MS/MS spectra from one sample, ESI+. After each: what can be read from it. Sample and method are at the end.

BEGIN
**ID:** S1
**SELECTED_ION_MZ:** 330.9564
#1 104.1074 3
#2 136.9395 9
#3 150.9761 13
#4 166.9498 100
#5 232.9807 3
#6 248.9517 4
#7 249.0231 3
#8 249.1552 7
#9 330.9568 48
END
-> Reads as inorganic or metal-containing ion. Confidence 0.80. RT 0.4 min.

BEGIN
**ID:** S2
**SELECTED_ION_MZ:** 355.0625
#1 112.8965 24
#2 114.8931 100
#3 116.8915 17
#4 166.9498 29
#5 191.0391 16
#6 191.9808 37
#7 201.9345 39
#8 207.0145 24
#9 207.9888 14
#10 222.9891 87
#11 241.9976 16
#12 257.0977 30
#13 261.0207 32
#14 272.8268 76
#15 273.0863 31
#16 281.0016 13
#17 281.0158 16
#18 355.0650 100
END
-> Reads as inorganic or metal-containing ion. Confidence 0.80. RT 0.4 min.

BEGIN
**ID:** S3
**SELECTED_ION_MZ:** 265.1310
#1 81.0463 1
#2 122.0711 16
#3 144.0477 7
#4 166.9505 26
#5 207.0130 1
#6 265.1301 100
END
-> Best ion formula, uncertain: C12H22KN2O2+. Another ion of the same compound would help confirm this. RT 0.4 min.

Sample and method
Species: Homo sapiens
Study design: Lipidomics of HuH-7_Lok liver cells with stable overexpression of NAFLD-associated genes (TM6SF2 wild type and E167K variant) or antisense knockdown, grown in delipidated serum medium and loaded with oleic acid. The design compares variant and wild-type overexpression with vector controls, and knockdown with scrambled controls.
Material: cells
Time: 24 hours
Dose: 200 uM
Genotype: empty vector
Medium: delipidated serum DMEM
Strain: HuH-7_Lok
Method: positive mode QTOF
Treatment: BSA-oleic acid
Dataset: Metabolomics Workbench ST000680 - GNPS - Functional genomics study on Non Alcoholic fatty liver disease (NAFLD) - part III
